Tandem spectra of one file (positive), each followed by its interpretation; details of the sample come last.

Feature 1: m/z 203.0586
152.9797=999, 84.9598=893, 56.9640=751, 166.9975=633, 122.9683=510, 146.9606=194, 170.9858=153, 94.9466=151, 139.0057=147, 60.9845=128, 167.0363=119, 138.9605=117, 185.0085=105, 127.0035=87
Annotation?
Precursor loses 2 H2O to 167.0363. Eluted at 5.6 min.

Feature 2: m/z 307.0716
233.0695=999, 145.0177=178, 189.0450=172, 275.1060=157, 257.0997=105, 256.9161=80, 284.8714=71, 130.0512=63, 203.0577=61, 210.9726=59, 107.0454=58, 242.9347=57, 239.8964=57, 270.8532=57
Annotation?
Precursor loses C2H2O3 to 233.0695, C6H10O5 to 145.0177. Eluted at 5.8 min.

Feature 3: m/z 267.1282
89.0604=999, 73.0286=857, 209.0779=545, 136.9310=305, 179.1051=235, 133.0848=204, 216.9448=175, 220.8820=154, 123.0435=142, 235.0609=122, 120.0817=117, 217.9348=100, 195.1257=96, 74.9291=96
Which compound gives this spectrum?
Unassigned. Eluted at 6.6 min.

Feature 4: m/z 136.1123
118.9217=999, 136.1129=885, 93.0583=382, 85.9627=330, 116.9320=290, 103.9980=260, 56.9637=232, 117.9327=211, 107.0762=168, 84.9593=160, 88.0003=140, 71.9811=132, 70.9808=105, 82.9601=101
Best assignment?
Ion formula probably C9H14N+. This scan alone may not settle the call. Some main peaks are unassigned, so the spectrum may be mixed. Eluted at 5.3 min.

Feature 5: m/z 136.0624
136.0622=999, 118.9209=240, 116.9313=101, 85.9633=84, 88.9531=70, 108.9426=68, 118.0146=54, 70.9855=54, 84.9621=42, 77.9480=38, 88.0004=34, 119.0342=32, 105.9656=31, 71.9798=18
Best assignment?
Ion formula probably C5H6N5+. Eluted at 5.8 min.

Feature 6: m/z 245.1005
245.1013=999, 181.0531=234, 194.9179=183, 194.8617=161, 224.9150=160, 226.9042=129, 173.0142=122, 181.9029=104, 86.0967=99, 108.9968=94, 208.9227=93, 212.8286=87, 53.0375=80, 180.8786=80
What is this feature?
No annotation. Eluted at 6.2 min.

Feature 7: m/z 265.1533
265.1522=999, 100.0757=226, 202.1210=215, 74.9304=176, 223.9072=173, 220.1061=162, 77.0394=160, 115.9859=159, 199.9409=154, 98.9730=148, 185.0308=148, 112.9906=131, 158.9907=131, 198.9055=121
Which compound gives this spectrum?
Unassigned. Eluted at 6.6 min.

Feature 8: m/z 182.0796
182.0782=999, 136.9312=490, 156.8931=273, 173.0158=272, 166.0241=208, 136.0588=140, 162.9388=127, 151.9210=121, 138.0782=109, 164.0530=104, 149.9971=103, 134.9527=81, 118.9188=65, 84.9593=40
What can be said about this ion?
Ion formula probably C7H13NNaO3+. Another ion of the same compound would help confirm this. Some main peaks are unassigned, so the spectrum may be mixed. Eluted at 6.3 min.

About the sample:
Species: Mus musculus
Instrument: 6545 Q-TOF LC/MS
Preparation in this study: BALF extracted with chloroform-methanol-water (1:3:1); LC-MS/MS on Agilent 6545 Q-TOF, Poroshell 120 SB-C18 column (2.1 x 100 mm, 2.7 um), positive electrospray.
Latitude and longitude as deposited: 40.00 N, 83.02 W
Treatment: untreated control
Material: bronchoalveolar lavage fluid
Health: healthy
Extract: chloroform-methanol-water (1:3:1)
Study: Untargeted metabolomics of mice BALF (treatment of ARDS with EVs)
